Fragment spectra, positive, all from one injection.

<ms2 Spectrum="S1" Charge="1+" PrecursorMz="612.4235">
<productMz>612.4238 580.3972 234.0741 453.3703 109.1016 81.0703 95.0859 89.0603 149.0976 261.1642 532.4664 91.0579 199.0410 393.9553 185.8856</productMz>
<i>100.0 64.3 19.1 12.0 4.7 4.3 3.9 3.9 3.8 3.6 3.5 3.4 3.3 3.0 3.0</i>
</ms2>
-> Ion formula probably C35H59NNaO6+. Elutes at 11.7 min.
Peak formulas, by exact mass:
- m/z 81.0703 C6H9+
- m/z 95.0859 C7H11+
- m/z 109.1016 C8H13+
- m/z 234.0741 C10H13NNaO4+
- m/z 261.1642 C20H21+
- m/z 453.3703 C29H50NaO2+
- m/z 580.3972 C34H55NNaO5+ (loss of CH4O)
- m/z 612.4238 C35H59NNaO6+ precursor

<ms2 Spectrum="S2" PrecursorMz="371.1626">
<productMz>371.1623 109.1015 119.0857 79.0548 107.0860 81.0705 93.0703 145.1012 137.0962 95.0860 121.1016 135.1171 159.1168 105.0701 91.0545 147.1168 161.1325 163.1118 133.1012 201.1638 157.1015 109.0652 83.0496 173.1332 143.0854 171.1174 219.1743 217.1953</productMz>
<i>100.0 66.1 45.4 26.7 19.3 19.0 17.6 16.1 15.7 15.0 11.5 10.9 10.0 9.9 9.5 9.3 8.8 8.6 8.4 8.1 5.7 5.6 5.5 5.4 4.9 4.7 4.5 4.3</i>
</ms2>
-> Likely siloxane background ion. This scan alone may not settle the call. Elutes at 11.7 min.

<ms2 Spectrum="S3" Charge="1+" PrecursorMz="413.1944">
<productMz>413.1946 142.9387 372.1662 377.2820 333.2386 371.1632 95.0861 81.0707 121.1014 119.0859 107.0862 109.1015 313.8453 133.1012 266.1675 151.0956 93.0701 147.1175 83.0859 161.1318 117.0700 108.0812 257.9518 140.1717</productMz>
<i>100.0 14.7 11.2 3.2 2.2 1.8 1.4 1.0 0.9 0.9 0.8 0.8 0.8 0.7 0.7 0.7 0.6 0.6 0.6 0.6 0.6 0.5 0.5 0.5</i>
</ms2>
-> Precursor loses SO3 to 333.2386. Small ions: 119.0859 C9H11+, 109.1015 C8H13+, 107.0862 C8H11+, 95.0861 C7H11+. No formula scored well. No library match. Elutes at 11.7 min.

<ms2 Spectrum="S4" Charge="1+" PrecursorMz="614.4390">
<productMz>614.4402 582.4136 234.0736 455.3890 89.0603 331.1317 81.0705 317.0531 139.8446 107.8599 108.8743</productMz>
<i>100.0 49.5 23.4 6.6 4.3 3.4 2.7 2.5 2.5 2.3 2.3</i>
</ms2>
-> Ion formula probably C35H61NNaO6+. Elutes at 11.8 min.
Peak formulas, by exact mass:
- m/z 81.0705 C6H9+
- m/z 234.0736 C10H13NNaO4+
- m/z 455.3890 C31H51O2+
- m/z 582.4136 C34H57NNaO5+ (loss of CH4O)
- m/z 614.4402 C35H61NNaO6+ precursor

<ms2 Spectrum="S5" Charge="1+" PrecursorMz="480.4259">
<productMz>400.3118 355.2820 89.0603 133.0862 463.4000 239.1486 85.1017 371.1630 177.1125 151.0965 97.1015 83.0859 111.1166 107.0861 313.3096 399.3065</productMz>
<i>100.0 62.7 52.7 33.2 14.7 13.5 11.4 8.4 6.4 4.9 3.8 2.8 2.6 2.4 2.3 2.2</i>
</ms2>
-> Ion C26H58NO6+, likely [M+NH4]+ of C26H54O6; structure open. Much of the strong signal is not assigned to this ion. Elutes at 11.8 min.

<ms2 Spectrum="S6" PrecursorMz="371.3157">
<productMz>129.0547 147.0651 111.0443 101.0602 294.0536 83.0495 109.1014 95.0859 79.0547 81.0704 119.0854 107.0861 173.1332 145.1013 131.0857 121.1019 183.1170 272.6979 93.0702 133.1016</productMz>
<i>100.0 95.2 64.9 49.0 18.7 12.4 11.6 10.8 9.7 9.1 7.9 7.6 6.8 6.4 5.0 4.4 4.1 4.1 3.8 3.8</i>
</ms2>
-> Likely Di(2-ethylhexyl) adipate, CCCCC(CC)COC(=O)CCCCC(=O)OCC(CC)CCCC (C22H42O4, [M+H]+). Elutes at 11.8 min.
Candidates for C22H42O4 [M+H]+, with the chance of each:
- Di(2-ethylhexyl) adipate, CCCCC(CC)COC(=O)CCCCC(=O)OCC(CC)CCCC: 84%
- something else: 16%
Peak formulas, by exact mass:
- m/z 79.0547 C6H7+
- m/z 81.0704 C6H9+
- m/z 83.0495 C5H7O+
- m/z 95.0859 C7H11+
- m/z 101.0602 C5H9O2+
- m/z 107.0861 C8H11+
- m/z 109.1014 C8H13+
- m/z 111.0443 C6H7O2+
- m/z 119.0854 C9H11+
- m/z 129.0547 C6H9O3+
- m/z 131.0857 C10H11+
- m/z 147.0651 C6H11O4+
- m/z 173.1332 C13H17+

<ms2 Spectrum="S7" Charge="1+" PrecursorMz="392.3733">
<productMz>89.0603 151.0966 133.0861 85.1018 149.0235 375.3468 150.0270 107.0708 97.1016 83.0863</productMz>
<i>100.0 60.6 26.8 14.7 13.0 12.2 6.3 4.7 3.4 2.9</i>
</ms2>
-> Likely 2-[2-(2-hexadecoxyethoxy)ethoxy]ethanol, CCCCCCCCCCCCCCCCOCCOCCOCCO or a close isomer (C22H46O4, [M+NH4]+). Elutes at 11.9 min.
Candidates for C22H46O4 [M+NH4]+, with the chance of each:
- 2-[2-(2-hexadecoxyethoxy)ethoxy]ethanol, CCCCCCCCCCCCCCCCOCCOCCOCCO: 71%
- something else: 29%
Peak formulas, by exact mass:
- m/z 85.1018 C6H13+
- m/z 107.0708 C4H11O3+
- m/z 151.0966 C6H15O4+

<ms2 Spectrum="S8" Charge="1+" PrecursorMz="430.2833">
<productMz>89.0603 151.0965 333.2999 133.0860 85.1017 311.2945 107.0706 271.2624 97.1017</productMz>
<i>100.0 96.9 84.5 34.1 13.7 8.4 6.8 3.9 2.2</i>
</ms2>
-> Likely 2-[2-(2-tridecoxyethoxy)ethoxy]ethyl hydrogen sulfate, CCCCCCCCCCCCCOCCOCCOCCOS(=O)(=O)O or a close isomer (C19H40O7S, [M+NH4]+). Likely class: Organic sulfuric acids and derivatives. Elutes at 11.9 min.
Candidates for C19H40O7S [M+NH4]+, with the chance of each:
- 2-[2-(2-tridecoxyethoxy)ethoxy]ethyl hydrogen sulfate, CCCCCCCCCCCCCOCCOCCOCCOS(=O)(=O)O: 73%
- something else: 27%
Peak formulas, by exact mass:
- m/z 85.1017 C6H13+
- m/z 89.0603 C4H9O2+
- m/z 107.0706 C4H11O3+
- m/z 151.0965 C6H15O4+

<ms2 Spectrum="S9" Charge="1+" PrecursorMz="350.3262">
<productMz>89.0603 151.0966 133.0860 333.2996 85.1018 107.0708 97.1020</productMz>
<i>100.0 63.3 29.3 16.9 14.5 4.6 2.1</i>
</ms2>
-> Tentatively 2-[2-(2-tridecoxyethoxy)ethoxy]ethanol, CCCCCCCCCCCCCOCCOCCOCCO or a related isomer (C19H40O4, [M+NH4]+). Elutes at 11.9 min.
Candidates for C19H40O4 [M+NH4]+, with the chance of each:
- 2-[2-(2-tridecoxyethoxy)ethoxy]ethanol, CCCCCCCCCCCCCOCCOCCOCCO: 35%
- something else: 65%
Peak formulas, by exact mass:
- m/z 85.1018 C6H13+
- m/z 107.0708 C4H11O3+
- m/z 151.0966 C6H15O4+

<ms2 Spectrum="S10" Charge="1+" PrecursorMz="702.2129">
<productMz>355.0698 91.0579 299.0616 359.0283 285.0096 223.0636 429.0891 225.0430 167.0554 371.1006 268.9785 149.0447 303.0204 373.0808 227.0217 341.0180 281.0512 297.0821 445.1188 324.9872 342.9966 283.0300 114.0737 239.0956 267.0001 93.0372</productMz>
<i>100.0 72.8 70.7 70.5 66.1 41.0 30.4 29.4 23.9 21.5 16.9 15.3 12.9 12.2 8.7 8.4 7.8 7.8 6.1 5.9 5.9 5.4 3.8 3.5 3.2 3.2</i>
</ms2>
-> Likely siloxane background ion. Elutes at 11.9 min.

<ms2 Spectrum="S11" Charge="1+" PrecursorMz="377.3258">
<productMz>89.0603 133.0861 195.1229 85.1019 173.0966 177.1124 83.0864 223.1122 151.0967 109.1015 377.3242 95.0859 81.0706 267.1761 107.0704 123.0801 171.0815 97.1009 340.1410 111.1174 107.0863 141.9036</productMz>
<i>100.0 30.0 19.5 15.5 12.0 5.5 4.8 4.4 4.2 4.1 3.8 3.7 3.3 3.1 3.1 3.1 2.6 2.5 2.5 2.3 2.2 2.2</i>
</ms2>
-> Tentatively 2-[2-[2-(2-tridecoxyethoxy)ethoxy]ethoxy]ethanol, CCCCCCCCCCCCCOCCOCCOCCOCCO or a related isomer (C21H44O5, [M+H]+). Likely class: Organooxygen compounds. Elutes at 11.9 min.
Candidates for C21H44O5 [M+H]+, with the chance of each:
- 2-[2-[2-(2-tridecoxyethoxy)ethoxy]ethoxy]ethanol, CCCCCCCCCCCCCOCCOCCOCCOCCO: 61%
- something else: 39%
Peak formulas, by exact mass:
- m/z 83.0864 C6H11+
- m/z 85.1019 C6H13+
- m/z 109.1015 C8H13+
- m/z 151.0967 C6H15O4+
- m/z 195.1229 C8H19O5+
- m/z 377.3242 C21H45O5+ precursor

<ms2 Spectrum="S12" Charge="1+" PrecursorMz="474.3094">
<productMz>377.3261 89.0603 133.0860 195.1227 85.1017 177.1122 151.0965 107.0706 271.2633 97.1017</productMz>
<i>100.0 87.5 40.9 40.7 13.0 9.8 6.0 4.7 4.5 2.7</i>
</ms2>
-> Tentatively CCCCCCCCCCCCCOCCOCCOCCOCCOS(=O)(=O)O or a related isomer (C21H44O8S, [M+NH4]+). Likely class: Organic sulfuric acids and derivatives. Elutes at 12.0 min.
Candidates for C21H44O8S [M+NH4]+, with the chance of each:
- CCCCCCCCCCCCCOCCOCCOCCOCCOS(=O)(=O)O: 63%
- something else: 37%
Peak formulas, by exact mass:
- m/z 85.1017 C6H13+
- m/z 89.0603 C4H9O2+
- m/z 107.0706 C4H11O3+
- m/z 151.0965 C6H15O4+
- m/z 177.1122 C8H17O4+
- m/z 195.1227 C8H19O5+
- m/z 271.2633 C17H35O2+
- m/z 377.3261 C21H45O5+ (loss of H3NO3S)

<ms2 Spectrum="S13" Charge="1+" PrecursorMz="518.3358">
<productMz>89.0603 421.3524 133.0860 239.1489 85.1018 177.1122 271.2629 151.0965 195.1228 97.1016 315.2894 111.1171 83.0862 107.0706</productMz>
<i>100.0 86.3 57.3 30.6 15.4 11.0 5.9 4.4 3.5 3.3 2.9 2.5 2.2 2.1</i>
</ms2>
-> Likely CCCCCCCCCCCCCOCCOCCOCCOCCOCCOS(=O)(=O)O or a close isomer (C23H48O9S, [M+NH4]+). Likely class: Organic sulfuric acids and derivatives. Elutes at 12.0 min.
Candidates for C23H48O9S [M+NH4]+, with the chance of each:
- CCCCCCCCCCCCCOCCOCCOCCOCCOCCOS(=O)(=O)O: 70%
- something else: 30%
Peak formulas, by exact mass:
- m/z 85.1018 C6H13+
- m/z 89.0603 C4H9O2+
- m/z 151.0965 C6H15O4+
- m/z 177.1122 C8H17O4+
- m/z 239.1489 C10H23O6+
- m/z 421.3524 C23H49O6+ (loss of H3NO3S)

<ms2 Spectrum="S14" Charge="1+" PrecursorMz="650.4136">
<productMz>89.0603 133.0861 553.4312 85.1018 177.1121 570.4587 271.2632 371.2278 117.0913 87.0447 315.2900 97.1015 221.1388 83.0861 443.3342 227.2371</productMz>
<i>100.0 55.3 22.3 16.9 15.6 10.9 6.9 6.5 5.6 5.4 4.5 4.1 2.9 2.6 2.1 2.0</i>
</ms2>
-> Tentatively CCCCCCCCCCCCCOCCOCCOCCOCCOCCOCCOCCOCCOS(=O)(=O)O or a related isomer (C29H60O12S, [M+NH4]+). Likely class: Organic sulfuric acids and derivatives. Elutes at 12.0 min.
Candidates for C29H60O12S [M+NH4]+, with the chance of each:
- CCCCCCCCCCCCCOCCOCCOCCOCCOCCOCCOCCOCCOS(=O)(=O)O: 40%
- something else: 60%
Peak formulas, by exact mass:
- m/z 85.1018 C6H13+
- m/z 87.0447 C4H7O2+
- m/z 89.0603 C4H9O2+
- m/z 97.1015 C7H13+
- m/z 117.0913 C6H13O2+
- m/z 177.1121 C8H17O4+
- m/z 271.2632 C17H35O2+
- m/z 315.2900 C19H39O3+
- m/z 371.2278 C16H35O9+
- m/z 553.4312 C29H61O9+ (loss of H3NO3S)

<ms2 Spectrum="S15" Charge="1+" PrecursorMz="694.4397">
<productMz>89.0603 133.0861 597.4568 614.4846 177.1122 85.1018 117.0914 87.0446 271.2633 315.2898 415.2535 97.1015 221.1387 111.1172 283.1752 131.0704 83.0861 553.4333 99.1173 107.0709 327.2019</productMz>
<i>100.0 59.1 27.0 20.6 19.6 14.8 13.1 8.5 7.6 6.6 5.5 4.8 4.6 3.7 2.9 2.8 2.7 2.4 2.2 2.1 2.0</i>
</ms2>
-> Tentatively CCCCCCCCCCCCCOCCOCCOCCOCCOCCOCCOCCOCCOCCOS(=O)(=O)O or a related isomer (C31H64O13S, [M+NH4]+). Elutes at 12.0 min.
Candidates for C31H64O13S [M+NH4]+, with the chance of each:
- CCCCCCCCCCCCCOCCOCCOCCOCCOCCOCCOCCOCCOCCOS(=O)(=O)O: 35%
- something else: 65%
Peak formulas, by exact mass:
- m/z 85.1018 C6H13+
- m/z 87.0446 C4H7O2+
- m/z 89.0603 C4H9O2+
- m/z 97.1015 C7H13+
- m/z 117.0914 C6H13O2+
- m/z 177.1122 C8H17O4+
- m/z 221.1387 C10H21O5+
- m/z 271.2633 C17H35O2+
- m/z 315.2898 C19H39O3+

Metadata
Source given for the study: environmental samples
MS platform: Q Exactive
Preparation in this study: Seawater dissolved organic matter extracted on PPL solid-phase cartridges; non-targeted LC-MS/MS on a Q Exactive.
Extract: PPL solid-phase extraction
Setting: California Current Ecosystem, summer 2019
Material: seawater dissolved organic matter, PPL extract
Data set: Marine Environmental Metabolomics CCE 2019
